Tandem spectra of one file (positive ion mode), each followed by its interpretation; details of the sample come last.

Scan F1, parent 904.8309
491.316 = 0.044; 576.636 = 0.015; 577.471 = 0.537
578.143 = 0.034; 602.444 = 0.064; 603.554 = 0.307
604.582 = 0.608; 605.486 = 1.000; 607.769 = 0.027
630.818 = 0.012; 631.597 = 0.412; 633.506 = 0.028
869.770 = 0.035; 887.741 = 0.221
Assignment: Ion formula C57H110NO6+; adduct and structure open. Class: Glycerolipids. A better scan would help confirm this. Retention time: 1983 s.
Annotated peaks: 631.597 C42H79O3+ | 603.554 C36H75O6+

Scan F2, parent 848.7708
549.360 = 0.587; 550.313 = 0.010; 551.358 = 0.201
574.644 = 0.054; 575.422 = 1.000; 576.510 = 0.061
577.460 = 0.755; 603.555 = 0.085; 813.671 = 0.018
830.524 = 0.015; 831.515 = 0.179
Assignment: Best ion formula, uncertain: C53H102NO6+. A better scan would help confirm this. Much of the strong signal is not assigned to this ion. Retention time: 1940 s.

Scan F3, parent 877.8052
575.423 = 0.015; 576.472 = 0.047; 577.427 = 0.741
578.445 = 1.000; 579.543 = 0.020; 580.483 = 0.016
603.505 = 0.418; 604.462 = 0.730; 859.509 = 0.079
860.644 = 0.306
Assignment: Best ion formula, uncertain: C55H106NO6+. What was isolated is the M+1 isotope of that ion. Retention time: 1931 s.

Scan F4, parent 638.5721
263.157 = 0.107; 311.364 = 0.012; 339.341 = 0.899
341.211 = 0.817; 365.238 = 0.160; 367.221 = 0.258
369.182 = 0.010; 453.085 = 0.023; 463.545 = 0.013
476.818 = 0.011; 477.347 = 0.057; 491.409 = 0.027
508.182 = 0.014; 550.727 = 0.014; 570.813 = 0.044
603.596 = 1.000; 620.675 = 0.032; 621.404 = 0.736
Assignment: Best ion formula, uncertain: C39H76NO5+. A better scan would help confirm this. Much of the strong signal is not assigned to this ion. Retention time: 1893 s.

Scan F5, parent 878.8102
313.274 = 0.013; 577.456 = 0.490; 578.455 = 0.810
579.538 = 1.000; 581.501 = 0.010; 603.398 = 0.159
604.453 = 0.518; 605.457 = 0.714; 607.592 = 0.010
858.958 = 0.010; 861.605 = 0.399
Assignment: Best ion formula, uncertain: C55H106NO6+. What was isolated is the M+2 isotope of that ion. Retention time: 1946 s.

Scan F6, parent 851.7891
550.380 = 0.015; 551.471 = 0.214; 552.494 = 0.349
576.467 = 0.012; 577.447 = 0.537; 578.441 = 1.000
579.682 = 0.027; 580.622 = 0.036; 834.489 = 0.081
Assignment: Best ion formula, uncertain: C53H104NO6+. What was isolated is the M+1 isotope of that ion. Retention time: 1974 s.

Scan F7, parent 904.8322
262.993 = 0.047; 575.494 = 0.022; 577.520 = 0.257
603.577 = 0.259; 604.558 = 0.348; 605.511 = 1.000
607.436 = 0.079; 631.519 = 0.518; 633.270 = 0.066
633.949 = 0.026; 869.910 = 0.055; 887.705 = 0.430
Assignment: Ion C57H110NO6+, likely [M+NH4]+ of C57H106O6; structure open. Retention time: 1914 s.

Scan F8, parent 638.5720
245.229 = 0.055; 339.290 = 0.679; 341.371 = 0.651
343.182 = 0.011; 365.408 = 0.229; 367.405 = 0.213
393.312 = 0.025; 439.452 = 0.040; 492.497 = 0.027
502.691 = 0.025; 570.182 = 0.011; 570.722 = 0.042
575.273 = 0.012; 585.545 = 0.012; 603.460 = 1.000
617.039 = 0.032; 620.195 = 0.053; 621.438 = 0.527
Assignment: Best ion formula, uncertain: C39H76NO5+. Much of the strong signal is not assigned to this ion. Retention time: 1960 s.

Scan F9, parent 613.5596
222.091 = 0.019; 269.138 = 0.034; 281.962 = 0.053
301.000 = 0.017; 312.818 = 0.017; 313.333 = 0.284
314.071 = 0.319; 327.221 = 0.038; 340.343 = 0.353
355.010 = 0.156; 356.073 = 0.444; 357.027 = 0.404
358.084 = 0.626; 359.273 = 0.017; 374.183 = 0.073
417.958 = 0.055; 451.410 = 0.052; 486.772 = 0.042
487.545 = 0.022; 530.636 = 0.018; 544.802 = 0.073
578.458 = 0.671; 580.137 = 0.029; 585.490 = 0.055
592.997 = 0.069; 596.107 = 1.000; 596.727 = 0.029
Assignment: Best ion formula, uncertain: C37H74NO5+. What was isolated is the M+1 isotope of that ion. Retention time: 1956 s.

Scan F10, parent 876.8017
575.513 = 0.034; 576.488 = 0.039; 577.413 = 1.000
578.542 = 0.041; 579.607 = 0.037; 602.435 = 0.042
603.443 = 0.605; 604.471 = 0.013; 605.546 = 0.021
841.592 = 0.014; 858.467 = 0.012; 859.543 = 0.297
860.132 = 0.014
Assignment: Best ion formula, uncertain: C55H106NO6+. A better scan would help confirm this. Much of the strong signal is not assigned to this ion. Retention time: 1923 s.

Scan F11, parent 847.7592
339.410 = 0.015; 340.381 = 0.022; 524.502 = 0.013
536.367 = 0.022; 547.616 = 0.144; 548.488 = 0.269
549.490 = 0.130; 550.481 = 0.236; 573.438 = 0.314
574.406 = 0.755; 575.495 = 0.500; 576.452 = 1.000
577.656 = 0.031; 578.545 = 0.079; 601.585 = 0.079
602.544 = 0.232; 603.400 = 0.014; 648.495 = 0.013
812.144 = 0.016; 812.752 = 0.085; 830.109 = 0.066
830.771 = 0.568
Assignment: Best ion formula, uncertain: C53H100NO6+. What was isolated is the M+1 isotope of that ion. Retention time: 1993 s.

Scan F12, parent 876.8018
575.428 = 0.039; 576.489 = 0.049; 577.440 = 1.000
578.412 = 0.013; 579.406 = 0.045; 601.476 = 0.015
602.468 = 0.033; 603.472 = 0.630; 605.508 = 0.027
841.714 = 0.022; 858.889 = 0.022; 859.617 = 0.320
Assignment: Best ion formula, uncertain: C55H106NO6+. A better scan would help confirm this. Much of the strong signal is not assigned to this ion. Retention time: 1994 s.

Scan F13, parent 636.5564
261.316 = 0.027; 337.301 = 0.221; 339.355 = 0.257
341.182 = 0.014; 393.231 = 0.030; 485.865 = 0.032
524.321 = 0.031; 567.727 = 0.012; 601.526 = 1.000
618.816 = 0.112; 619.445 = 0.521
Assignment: Best ion formula, uncertain: C39H74NO5+. Retention time: 1932 s.

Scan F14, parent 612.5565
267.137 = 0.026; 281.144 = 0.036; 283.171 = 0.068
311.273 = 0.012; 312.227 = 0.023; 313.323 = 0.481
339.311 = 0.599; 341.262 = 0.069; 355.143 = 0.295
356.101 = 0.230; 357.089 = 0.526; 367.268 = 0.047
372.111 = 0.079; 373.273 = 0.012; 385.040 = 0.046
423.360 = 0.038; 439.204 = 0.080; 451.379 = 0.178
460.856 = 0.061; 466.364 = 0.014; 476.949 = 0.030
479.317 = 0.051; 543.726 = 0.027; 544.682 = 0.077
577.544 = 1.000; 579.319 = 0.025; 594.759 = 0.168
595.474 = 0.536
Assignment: Best ion formula, uncertain: C37H74NO5+. A better scan would help confirm this. Much of the strong signal is not assigned to this ion. Retention time: 1936 s.

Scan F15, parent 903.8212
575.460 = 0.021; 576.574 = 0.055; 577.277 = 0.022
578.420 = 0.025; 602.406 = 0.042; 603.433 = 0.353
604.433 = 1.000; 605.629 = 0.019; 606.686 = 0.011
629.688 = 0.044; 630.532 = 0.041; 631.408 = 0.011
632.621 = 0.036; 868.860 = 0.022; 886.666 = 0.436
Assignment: Best ion formula, uncertain: C57H108NO6+. What was isolated is the M+1 isotope of that ion. Retention time: 1976 s.

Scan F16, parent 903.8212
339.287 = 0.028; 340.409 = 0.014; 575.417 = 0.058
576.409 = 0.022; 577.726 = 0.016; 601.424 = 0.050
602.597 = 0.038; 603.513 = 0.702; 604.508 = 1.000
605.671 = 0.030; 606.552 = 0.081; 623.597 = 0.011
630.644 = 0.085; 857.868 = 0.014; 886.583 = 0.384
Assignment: Best ion formula, uncertain: C57H108NO6+. What was isolated is the M+1 isotope of that ion. Retention time: 1906 s.

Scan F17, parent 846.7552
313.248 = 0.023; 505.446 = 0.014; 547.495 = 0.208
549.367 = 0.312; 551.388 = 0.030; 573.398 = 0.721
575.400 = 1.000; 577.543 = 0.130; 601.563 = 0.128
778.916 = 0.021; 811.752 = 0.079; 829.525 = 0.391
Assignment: Best ion formula, uncertain: C53H100NO6+. A better scan would help confirm this. Much of the strong signal is not assigned to this ion. Retention time: 1900 s.

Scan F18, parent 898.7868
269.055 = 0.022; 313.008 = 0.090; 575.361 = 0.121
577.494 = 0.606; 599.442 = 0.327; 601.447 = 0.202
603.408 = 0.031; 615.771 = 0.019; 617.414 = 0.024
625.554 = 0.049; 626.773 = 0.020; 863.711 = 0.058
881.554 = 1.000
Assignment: Best ion formula, uncertain: C57H104NO6+. Much of the strong signal is not assigned to this ion. Retention time: 1925 s.

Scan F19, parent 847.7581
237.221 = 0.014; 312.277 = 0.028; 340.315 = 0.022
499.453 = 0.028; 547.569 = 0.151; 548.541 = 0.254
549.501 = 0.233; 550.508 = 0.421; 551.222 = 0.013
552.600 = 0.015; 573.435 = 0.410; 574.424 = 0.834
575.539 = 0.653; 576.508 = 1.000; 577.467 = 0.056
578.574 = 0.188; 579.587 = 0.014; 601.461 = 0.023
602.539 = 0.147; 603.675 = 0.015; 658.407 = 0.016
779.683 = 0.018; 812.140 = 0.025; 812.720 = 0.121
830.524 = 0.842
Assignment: Best ion formula, uncertain: C53H100NO6+. What was isolated is the M+1 isotope of that ion. Retention time: 1977 s.

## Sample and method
Species: Mus musculus
MS platform: LTQ-FT Thermo Scientific
Preparation in this study: Lipid droplets isolated from mouse liver, lipids extracted, diluted 1:50 for TG and 1:3 for phospholipids; reverse-phase C18 UHPLC (Hypersil GOLD) with positive ESI on LTQ-FT Ultra.
Study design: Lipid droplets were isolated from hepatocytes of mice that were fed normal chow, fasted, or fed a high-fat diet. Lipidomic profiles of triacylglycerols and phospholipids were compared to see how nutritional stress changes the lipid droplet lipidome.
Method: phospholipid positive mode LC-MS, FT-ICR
Treatment: fed high-fat diet
Genotype: wild type
Material: hepatocyte lipid droplets
Project: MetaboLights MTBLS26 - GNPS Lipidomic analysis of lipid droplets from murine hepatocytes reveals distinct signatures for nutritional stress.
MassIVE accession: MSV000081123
